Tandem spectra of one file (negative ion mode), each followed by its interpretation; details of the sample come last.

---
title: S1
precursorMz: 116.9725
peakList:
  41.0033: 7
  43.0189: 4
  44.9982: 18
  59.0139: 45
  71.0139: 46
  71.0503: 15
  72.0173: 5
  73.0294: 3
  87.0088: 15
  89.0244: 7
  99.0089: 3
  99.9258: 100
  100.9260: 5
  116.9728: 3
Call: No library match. Formula: undetermined. The spectrum may be mixed. Retention time: 3.2 min. Energy setting: 77.

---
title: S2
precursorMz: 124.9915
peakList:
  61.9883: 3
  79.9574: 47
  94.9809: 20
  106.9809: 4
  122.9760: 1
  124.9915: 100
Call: Likely Isethionic acid, O=S(=O)(O)CCO (C2H6O4S, [M-H]-). Class: Organic sulfonic acids and derivatives. Confidence 0.89. Retention time: 3.1 min. Energy setting: 77.
Structure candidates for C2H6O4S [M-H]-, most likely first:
  Isethionic acid, O=S(=O)(O)CCO: 0.89
  not listed: 0.11
Peak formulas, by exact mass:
  94.9809 CH3O3S- (CH2O lost)
  106.9809 C2H3O3S- (H2O lost)
  124.9915 C2H5O4S- (precursor)

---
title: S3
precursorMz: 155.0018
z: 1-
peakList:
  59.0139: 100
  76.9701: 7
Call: Tentative composition C3H7O5S-. This spectrum alone may not be enough to confirm it. Confidence 0.84. Retention time: 3.1 min. Energy setting: 77.
Structure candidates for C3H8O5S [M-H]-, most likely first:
  LLQ, O=S(=O)(O)CC(O)CO: 0.45
  2,2-dihydroxypropane-1-sulfonic acid, CC(O)(O)CS(=O)(=O)O: 0.03
  not listed: 0.52
Peak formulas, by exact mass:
  59.0139 C2H3O2- (CH4O3S lost)
  76.9701 CHO2S- (C2H6O3 lost)

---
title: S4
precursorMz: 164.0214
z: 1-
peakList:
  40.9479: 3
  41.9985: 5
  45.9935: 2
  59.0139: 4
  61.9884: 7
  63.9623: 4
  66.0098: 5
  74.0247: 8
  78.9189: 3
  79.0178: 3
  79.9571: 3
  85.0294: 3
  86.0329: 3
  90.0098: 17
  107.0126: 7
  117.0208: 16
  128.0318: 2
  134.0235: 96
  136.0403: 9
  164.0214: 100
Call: The ion is C5H2N5O2-. Retention time: 3.2 min. Energy setting: 77.

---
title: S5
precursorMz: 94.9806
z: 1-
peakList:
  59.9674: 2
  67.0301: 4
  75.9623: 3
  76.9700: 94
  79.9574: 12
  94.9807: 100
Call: Reads as inorganic or metal-containing ion. Confidence 0.80. Retention time: 3.1 min. Energy setting: 77.

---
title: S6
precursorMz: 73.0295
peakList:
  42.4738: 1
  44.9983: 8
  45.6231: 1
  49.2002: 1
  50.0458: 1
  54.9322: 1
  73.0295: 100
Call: The ion is C3H5O2-. Confidence 1.00. Retention time: 3.2 min. Energy setting: 77.
Structure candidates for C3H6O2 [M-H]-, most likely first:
  propionate, CCC(=O)O: 0.15
  not listed: 0.85
Peak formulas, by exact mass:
  44.9983 CHO2- (C2H4 lost)
  73.0295 C3H5O2- (precursor)

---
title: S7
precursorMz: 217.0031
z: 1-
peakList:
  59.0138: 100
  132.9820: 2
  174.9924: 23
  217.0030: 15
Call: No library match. Formula: undetermined. Neutral losses: C2H2O to 174.9924. Small ions: 59.0138 C2H3O2-. Retention time: 3.2 min. Energy setting: 77.

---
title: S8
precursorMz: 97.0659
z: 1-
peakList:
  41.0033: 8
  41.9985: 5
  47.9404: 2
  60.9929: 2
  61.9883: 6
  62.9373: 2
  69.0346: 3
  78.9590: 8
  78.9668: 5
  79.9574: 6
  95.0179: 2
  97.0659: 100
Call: Tentative composition C6H9O-. Retention time: 3.2 min. Energy setting: 77.

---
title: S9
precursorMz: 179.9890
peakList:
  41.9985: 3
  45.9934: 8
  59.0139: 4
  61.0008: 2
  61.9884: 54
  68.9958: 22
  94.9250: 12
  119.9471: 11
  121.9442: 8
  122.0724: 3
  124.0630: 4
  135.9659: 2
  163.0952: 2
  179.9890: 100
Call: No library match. Formula: undetermined. Retention time: 3.2 min. Energy setting: 77.

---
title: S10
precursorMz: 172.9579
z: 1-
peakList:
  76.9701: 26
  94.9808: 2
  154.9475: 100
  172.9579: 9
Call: Reads as inorganic or metal-containing ion. Confidence 0.80. Retention time: 3.1 min. Energy setting: 77.

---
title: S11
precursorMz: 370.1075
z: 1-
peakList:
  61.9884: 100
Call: Tentative composition C15H20N3O6S-. This scan alone may not settle the call. Confidence 0.76. Retention time: 3.1 min. Energy setting: 77.

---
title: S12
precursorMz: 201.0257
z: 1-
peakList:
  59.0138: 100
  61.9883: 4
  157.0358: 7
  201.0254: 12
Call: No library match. Tentative formulas, best first: C5H13O4S2- 0.18. Retention time: 3.2 min. Energy setting: 77.

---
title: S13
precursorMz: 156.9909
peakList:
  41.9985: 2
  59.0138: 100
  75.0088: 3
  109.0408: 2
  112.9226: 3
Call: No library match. Formula: undetermined. Neutral losses: H3PO4 to 59.0138. Small ions: 59.0138 C2H3O2-. The spectrum may be mixed. Retention time: 3.1 min. Energy setting: 77.

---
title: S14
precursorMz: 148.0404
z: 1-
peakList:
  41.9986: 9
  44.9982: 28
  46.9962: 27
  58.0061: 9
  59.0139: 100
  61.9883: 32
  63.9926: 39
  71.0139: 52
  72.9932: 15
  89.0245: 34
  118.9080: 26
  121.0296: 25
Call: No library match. Formula: undetermined. Neutral losses: HCN to 121.0296. Retention time: 3.2 min. Energy setting: 77.

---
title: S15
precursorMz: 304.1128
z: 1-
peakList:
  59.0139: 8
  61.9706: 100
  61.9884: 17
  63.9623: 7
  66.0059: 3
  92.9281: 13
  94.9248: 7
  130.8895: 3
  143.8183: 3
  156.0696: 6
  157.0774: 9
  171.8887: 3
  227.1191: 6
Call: Tentative composition C15H18N3O2S-. Confidence 0.84. Retention time: 3.2 min. Energy setting: 77.
Peak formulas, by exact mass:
  59.0139 C2H3O2-
  157.0774 C10H9N2-
  227.1191 C14H15N2O- (CH3NOS lost)

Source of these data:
Organism or sample type: Mus musculus
Instrument: Thermo orbitrap exploris 240
Study design: Differentiated mouse brown adipocytes, control (empty vector) and MBC knockout, were traced with 13C-labelled branched-chain amino acids (Leu, Ile, Val) to follow carbon flux. Cells were collected at 2, 6 and 24 h after switching to the tracer medium, with unlabeled control cells.
Time: 6 h
Material: differentiated brown adipocytes
Treatment: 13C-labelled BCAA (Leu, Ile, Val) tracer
Genotype: MBC knockout
This injection: Cell
Data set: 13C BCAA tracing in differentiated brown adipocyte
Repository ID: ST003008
